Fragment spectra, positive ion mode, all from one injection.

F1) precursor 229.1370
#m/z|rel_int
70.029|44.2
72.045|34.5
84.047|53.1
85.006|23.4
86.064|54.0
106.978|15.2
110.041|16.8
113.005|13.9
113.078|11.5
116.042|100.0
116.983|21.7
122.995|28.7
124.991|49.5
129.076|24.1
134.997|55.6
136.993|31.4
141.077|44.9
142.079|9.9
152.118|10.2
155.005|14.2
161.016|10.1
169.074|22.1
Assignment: Low-mass fragments fit 152.118 C8H14N3+, 70.029 C3H4NO+. Eluted at 1.0 min.

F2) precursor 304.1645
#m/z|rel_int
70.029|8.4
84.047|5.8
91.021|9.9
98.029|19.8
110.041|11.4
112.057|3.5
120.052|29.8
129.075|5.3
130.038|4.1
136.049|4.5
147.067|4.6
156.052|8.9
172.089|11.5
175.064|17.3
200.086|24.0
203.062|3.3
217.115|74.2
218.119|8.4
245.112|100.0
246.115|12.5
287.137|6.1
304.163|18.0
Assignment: Reads as magnesium adduct ion (MgC14H29O3Cl+). Eluted at 1.0 min.

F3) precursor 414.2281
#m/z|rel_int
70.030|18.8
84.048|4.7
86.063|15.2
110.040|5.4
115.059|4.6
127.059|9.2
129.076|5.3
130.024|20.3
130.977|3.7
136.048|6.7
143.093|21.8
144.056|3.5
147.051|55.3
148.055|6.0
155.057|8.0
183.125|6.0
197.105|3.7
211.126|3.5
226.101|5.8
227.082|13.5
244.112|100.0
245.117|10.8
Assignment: Reads as magnesium adduct ion (MgC18H36N3O4S+). Eluted at 1.3 min.

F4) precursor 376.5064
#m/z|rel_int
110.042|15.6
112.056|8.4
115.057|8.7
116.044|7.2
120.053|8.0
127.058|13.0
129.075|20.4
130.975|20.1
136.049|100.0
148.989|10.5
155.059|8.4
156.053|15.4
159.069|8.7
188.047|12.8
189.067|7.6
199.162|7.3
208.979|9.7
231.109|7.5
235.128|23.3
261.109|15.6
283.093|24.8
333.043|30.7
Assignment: Reads as inorganic or metal-containing ion. A better scan would help confirm this. Eluted at 1.4 min.

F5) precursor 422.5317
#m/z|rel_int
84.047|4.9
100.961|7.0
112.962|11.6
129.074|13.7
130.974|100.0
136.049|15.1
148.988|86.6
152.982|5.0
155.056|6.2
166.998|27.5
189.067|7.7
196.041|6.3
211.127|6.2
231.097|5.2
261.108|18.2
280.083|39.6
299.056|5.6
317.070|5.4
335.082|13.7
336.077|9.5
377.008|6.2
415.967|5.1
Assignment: Reads as inorganic or metal-containing ion. A better scan would help confirm this. Eluted at 1.6 min.

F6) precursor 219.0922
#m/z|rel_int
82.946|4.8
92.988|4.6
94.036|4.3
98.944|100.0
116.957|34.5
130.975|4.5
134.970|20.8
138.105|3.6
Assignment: Reads as inorganic or metal-containing ion. Eluted at 1.7 min.

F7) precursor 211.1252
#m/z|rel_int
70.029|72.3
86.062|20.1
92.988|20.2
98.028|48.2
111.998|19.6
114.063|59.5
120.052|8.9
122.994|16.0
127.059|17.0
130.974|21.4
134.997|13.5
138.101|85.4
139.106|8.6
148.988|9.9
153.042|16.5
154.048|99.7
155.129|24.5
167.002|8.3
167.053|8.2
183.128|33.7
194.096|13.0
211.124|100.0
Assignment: Not annotated. Eluted at 1.8 min.

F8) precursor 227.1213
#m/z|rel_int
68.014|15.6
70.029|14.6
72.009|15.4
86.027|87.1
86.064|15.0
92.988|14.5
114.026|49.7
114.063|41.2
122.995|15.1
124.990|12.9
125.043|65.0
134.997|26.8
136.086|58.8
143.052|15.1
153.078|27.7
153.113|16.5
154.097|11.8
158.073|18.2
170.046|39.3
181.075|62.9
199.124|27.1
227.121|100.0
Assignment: Low-mass fragments fit 70.029 C3H4NO+, 68.014 C3H2NO+. Eluted at 1.9 min.

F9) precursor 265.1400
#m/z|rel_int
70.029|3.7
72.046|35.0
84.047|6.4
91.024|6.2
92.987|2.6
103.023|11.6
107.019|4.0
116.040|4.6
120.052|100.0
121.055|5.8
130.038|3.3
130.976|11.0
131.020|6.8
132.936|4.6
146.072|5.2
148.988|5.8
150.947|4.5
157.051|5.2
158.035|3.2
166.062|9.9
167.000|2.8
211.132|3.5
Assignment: Low-mass fragments fit 146.072 C8H8N3+. Eluted at 1.9 min.

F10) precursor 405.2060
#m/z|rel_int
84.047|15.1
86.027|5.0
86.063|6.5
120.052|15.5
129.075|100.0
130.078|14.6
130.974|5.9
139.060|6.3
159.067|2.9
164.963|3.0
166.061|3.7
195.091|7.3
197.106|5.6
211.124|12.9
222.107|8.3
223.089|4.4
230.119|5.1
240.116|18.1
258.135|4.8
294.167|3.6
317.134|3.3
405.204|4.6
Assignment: Reads as magnesium adduct ion (MgC14H34N2O8Na+). Eluted at 2.0 min.

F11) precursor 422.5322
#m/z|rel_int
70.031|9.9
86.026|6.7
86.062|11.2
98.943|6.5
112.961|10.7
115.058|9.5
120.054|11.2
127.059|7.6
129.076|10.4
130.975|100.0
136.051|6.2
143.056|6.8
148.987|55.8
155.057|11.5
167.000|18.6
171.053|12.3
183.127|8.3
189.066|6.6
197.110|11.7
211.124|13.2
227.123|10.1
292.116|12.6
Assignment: Reads as inorganic or metal-containing ion. A better scan would help confirm this. Eluted at 2.2 min.

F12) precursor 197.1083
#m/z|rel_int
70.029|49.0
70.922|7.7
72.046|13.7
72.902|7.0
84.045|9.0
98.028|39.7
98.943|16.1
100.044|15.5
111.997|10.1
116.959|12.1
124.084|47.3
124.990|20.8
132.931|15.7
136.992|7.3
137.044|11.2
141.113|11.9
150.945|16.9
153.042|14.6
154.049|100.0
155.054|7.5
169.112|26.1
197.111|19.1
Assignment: Precursor loses CO to 169.112. Eluted at 2.2 min.

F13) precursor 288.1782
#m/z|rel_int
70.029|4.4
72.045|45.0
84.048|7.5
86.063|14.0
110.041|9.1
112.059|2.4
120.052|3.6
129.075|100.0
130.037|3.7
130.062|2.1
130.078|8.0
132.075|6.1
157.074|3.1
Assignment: Reads as magnesium adduct ion (MgC13H28O5+). Eluted at 2.3 min.

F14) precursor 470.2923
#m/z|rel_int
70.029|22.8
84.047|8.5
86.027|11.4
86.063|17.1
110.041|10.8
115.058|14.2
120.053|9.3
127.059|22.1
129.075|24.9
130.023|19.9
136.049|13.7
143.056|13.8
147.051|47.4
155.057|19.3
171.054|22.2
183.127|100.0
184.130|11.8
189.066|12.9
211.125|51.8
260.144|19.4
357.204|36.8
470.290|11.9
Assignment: Low-mass fragments fit 70.029 C3H4NO+. Eluted at 2.5 min.

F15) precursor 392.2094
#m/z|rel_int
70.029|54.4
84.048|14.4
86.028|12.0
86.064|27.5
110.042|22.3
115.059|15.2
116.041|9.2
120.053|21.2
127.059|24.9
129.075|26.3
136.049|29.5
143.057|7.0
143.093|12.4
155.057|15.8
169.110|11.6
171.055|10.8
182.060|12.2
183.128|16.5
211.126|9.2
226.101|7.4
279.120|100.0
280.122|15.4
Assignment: Low-mass fragments fit 143.093 C5H11N4O+, 70.029 C3H4NO+. Eluted at 2.5 min.

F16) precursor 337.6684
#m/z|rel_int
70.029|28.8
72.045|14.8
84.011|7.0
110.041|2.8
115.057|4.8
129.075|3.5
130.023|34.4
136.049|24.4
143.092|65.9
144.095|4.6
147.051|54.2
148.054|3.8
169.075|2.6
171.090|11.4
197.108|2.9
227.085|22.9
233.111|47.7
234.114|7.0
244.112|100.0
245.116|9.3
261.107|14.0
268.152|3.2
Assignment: Low-mass fragments fit 70.029 C3H4NO+. Eluted at 2.5 min.

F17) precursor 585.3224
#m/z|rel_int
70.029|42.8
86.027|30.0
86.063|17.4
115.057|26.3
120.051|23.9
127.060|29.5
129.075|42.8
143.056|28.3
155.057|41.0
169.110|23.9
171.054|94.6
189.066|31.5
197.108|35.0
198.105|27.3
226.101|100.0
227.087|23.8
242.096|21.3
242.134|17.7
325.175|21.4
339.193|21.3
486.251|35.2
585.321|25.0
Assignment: Low-mass fragments fit 70.029 C3H4NO+. Eluted at 2.6 min.

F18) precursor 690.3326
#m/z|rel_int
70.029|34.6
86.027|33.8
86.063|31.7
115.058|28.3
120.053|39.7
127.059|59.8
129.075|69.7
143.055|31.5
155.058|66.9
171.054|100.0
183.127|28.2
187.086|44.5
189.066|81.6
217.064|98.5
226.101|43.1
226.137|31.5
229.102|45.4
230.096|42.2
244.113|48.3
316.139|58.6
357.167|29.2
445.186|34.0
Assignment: Low-mass fragments fit 70.029 C3H4NO+. Eluted at 2.6 min.

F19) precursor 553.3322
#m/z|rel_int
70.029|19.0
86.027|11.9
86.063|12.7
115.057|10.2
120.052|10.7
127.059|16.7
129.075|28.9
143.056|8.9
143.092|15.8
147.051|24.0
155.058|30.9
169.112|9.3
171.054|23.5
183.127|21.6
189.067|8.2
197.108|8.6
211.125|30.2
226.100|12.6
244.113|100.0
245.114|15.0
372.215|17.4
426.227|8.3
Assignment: Low-mass fragments fit 70.029 C3H4NO+. Eluted at 2.7 min.

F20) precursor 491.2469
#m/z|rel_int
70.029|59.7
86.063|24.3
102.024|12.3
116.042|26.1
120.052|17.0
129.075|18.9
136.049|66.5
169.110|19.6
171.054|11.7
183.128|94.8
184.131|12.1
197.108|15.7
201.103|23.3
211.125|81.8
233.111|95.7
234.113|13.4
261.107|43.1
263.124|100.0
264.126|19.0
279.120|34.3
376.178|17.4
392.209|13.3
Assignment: Low-mass fragments fit 70.029 C3H4NO+. Eluted at 2.8 min.

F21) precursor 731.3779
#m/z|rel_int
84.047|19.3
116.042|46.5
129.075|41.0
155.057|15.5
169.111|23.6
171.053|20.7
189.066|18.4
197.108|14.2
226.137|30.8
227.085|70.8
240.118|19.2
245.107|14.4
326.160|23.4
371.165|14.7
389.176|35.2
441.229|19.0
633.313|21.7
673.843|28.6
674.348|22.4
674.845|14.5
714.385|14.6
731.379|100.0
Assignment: No confident match or formula. Eluted at 2.9 min.

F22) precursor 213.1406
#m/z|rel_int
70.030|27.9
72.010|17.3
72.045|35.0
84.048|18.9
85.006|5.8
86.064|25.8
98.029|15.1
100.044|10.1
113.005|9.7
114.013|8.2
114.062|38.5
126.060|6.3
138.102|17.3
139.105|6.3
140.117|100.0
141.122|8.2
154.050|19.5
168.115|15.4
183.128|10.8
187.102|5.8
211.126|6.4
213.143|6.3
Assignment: Unassigned. Eluted at 3.0 min.

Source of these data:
Study organism: Skin microbe isolates
Instrument: impact HD
Study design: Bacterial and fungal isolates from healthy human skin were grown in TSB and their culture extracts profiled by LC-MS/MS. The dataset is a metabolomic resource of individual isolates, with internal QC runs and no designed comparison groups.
Material: culture extract of skin isolate
Setting: human skin isolate
Medium: TSB
Extract: SPE HLB, 100% MeOH elution
Project: Human Skin Microbiome Isolates
